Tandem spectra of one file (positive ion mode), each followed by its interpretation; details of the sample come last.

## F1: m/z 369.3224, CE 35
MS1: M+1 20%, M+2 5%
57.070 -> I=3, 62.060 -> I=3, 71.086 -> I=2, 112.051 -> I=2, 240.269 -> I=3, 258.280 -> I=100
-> Candidate ion formulas, none certain: C20H41N4O2+ (score 0.88, explains 77%). The first would be C20H40N4O2 as [M+H]+. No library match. RT 188 s.

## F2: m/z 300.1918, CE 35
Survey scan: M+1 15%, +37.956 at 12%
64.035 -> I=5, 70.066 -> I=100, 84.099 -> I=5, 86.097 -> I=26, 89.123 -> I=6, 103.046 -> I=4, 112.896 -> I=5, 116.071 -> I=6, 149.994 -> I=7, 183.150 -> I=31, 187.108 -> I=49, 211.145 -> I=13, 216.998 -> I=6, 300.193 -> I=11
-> C14H26N3O4+; most likely C14H25N3O4 as [M+H]+. No structure assigned. RT 188 s.
Peak formulas, by exact mass: 300.193 C14H26N3O4+ (precursor) | 211.145 C11H19N2O2+ | 187.108 C8H15N2O3+ | 183.150 C10H19N2O+ | 116.071 C5H10NO2+ | 86.097 C5H12N+ | 70.066 C4H8N+
Chance of each structure for C14H25N3O4 [M+H]+: 0.16 Ile-Pro-Ala, CCC(C)C(N)C(=O)N1CCCC1C(=O)NC(C)C(=O)O | 0.11 Leu-Pro-Ala, CC(C)CC(N)C(=O)N1CCCC1C(=O)NC(C)C(=O)O | 0.73 none of these

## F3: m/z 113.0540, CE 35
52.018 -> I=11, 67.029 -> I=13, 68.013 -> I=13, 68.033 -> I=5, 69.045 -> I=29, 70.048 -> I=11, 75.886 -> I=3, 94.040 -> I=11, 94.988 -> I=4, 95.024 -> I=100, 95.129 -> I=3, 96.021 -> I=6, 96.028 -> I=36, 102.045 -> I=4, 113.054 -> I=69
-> [M+H]+ of C4H5N3O, probably Cytosine, N=c1ccnc(O)[nH]1. Likely class: Diazines. What was isolated is the M+1 isotope of that ion. The spectrum may be mixed. RT 189 s.

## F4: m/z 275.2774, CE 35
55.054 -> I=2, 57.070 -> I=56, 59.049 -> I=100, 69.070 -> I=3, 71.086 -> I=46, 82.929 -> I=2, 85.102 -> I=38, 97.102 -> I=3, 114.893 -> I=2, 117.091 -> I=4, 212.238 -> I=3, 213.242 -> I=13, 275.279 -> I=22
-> Composition C16H36NO2+; not identified further. What was isolated is the M+1 isotope of that ion. The spectrum may be mixed. RT 189 s.

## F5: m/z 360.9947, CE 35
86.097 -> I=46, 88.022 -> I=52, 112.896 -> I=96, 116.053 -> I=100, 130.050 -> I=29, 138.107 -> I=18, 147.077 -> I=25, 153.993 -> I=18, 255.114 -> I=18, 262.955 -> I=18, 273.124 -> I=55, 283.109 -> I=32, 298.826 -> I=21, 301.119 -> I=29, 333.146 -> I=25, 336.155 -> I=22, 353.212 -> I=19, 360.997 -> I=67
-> Formula: undetermined. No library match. The spectrum may be mixed. RT 189 s.

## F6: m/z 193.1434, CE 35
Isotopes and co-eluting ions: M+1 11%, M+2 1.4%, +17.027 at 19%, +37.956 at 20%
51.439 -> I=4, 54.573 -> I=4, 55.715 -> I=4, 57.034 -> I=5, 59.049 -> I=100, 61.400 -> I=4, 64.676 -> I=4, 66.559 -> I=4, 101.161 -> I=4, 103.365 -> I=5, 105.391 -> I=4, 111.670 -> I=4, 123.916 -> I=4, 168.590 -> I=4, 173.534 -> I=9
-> C9H21O4+; most likely C9H20O4 as [M+H]+. No structure assigned. RT 189 s.
Peak formulas, by exact mass: 59.049 C3H7O+ | 57.034 C3H5O+
Chance of each structure for C9H20O4 [M+H]+: 0.30 2-[2-(2-hydroxypropoxy)propoxy]propan-1-ol, CC(O)COC(C)COC(C)CO | 0.11 3-[3-(3-hydroxypropoxy)propoxy]propan-1-ol, OCCCOCCCOCCCO | 0.03 CC(CO)OCCCOCCCO (in silico) | 0.56 none of these

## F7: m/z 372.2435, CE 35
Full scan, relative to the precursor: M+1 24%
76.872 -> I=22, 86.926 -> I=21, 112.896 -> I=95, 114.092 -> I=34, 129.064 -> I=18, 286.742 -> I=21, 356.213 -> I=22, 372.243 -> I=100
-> Best ion formula, uncertain: C25H30N3+. This scan alone may not settle the call. Much of the strong signal is not assigned to this ion. RT 190 s.

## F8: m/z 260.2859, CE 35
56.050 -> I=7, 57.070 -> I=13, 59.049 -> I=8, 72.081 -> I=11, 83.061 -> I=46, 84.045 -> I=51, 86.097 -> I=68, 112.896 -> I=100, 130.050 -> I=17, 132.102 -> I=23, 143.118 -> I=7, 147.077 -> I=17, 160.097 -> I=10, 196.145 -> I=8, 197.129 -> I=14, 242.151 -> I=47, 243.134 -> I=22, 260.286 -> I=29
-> Formula: undetermined. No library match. The spectrum may be mixed. RT 190 s.

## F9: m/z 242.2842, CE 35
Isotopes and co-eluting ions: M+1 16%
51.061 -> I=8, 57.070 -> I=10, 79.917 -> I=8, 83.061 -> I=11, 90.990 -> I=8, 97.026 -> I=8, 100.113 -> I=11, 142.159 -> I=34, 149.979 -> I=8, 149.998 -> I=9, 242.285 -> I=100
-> Composition C16H36N+; not identified further. RT 190 s.

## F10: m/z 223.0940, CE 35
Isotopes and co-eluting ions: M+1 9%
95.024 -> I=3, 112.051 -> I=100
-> Composition C8H11N6O2+; not identified further. Likely class: Diazines. RT 190 s.
Peak formulas, by exact mass: 112.051 C4H6N3O+

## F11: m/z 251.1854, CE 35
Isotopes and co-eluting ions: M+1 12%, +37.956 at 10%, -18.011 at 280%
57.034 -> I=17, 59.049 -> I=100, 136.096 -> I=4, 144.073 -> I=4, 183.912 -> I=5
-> [M+H]+ of C12H26O5, probably Tetrapropylene glycol, CC(O)COC(C)COC(C)COC(C)CO. Likely class: Organooxygen compounds. RT 191 s.
Peak formulas, by exact mass: 59.049 C3H7O+ | 57.034 C3H5O+
Chance of each structure for C12H26O5 [M+H]+: 0.71 Tetrapropylene glycol, CC(O)COC(C)COC(C)COC(C)CO | 0.06 CC(O)COC(C)COCC(C)OCC(C)O | 0.23 none of these

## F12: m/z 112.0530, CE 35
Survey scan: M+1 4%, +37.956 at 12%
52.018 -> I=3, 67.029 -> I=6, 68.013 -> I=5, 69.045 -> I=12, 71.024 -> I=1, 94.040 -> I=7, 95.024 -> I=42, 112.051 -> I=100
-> Formula: undetermined. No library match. RT 191 s.

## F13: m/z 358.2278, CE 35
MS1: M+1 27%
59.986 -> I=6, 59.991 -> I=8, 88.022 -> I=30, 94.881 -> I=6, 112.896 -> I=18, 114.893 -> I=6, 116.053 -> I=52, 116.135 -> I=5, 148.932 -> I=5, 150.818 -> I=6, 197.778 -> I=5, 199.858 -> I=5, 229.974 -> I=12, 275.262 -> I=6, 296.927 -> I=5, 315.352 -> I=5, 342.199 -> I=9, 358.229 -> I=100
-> Best ion formula, uncertain: C24H28N3+. This scan alone may not settle the call. Much of the strong signal is not assigned to this ion. RT 191 s.

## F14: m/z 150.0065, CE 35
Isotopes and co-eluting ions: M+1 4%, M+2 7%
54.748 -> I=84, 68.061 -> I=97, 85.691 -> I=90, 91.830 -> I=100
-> Composition C4H5KN3O+; not identified further. This ion alone may not settle the call. Much of the strong signal is not assigned to this ion. RT 192 s.

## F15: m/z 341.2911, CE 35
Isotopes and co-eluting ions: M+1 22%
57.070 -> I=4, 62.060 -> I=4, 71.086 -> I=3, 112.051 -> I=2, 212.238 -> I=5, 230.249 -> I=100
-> Candidate ion formulas, none certain: C18H37N4O2+ (score 0.88, explains 85%). The first would be C18H36N4O2 as [M+H]+. Under C18H37N4O2+: fragments: 230.249 C14H32NO+, 212.238 C14H30N+, 62.060 C2H8NO+. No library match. RT 192 s.

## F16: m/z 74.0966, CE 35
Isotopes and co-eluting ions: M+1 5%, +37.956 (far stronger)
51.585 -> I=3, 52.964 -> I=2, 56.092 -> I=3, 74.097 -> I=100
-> Composition C4H12N+; not identified further. Possibly formed in the source. RT 192 s.

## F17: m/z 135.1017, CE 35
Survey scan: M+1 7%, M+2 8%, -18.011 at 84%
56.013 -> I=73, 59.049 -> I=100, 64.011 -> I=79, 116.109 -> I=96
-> C6H15O3+; most likely C6H14O3 as [M+H]+. No structure assigned. Much of the strong signal is not assigned to this ion. RT 192 s.

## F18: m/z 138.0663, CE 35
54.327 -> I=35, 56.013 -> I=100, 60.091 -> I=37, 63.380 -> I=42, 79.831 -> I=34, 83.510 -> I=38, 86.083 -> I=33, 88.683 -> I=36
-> Composition C6H8N3O+; not identified further. Much of the strong signal is not assigned to this ion. RT 193 s.

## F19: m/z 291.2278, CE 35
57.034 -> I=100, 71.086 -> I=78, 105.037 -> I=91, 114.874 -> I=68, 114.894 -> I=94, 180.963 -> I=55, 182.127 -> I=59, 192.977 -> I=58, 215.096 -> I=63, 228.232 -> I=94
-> Best ion formula, uncertain: C14H31N2O4+. This ion alone may not settle the call. Much of the strong signal is not assigned to this ion. The spectrum may be mixed. RT 193 s.

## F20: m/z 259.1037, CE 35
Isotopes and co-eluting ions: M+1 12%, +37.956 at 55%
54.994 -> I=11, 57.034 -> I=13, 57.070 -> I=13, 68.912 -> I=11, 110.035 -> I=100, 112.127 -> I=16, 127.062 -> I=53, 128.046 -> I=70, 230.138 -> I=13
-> Tentatively Acadesine, NC(=O)c1ncn(C2OC(CO)C(O)C2O)c1N (C9H14N4O5, [M+H]+). Likely class: Purine nucleosides. RT 193 s.
Peak formulas, by exact mass: 128.046 C4H6N3O2+ | 127.062 C4H7N4O+ | 110.035 C4H4N3O+ | 57.070 C4H9+ | 57.034 C3H5O+
Chance of each structure for C9H14N4O5 [M+H]+: 0.62 Acadesine, NC(=O)c1ncn(C2OC(CO)C(O)C2O)c1N | 0.38 none of these

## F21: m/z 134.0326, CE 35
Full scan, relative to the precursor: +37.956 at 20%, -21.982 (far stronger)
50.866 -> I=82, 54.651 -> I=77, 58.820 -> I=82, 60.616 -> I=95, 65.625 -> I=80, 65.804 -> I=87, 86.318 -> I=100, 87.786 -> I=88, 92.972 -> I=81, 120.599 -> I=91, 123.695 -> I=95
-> Composition C4H5N3NaO+; not identified further. This ion alone may not settle the call. Much of the strong signal is not assigned to this ion. RT 193 s.

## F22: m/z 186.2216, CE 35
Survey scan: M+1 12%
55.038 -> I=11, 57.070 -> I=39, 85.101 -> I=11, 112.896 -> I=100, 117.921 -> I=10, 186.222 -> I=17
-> Composition C12H28N+; not identified further. Much of the strong signal is not assigned to this ion. RT 194 s.

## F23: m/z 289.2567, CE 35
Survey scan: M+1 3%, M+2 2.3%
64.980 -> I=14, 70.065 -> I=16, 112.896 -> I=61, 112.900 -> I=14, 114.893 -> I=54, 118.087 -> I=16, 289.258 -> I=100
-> Composition C16H34NO3+; not identified further. What was isolated is the M+1 isotope of that ion. RT 195 s.

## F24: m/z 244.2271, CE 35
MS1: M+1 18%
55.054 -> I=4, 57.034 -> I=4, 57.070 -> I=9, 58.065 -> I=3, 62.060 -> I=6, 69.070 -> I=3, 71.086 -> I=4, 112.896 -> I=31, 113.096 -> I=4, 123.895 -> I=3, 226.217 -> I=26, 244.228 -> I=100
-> C14H30NO2+; most likely C14H29NO2 as [M+H]+. No structure assigned. RT 195 s.
Peak formulas, by exact mass: 244.228 C14H30NO2+ (precursor) | 226.217 C14H28NO+ | 113.096 C7H13O+ | 71.086 C5H11+ | 69.070 C5H9+ | 62.060 C2H8NO+ | 58.065 C3H8N+ | 57.070 C4H9+ | 57.034 C3H5O+ | 55.054 C4H7+

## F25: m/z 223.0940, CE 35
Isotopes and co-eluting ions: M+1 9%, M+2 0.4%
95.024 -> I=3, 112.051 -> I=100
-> Composition C8H11N6O2+; not identified further. Likely class: Diazines. RT 195 s.
Peak formulas, by exact mass: 112.051 C4H6N3O+

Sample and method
Organism: Vibrio cholerae
Instrument: Thermo Fusion Orbitrap
This injection: method: hilic pos; strain: N16961 background; material: bacterial cells
Title: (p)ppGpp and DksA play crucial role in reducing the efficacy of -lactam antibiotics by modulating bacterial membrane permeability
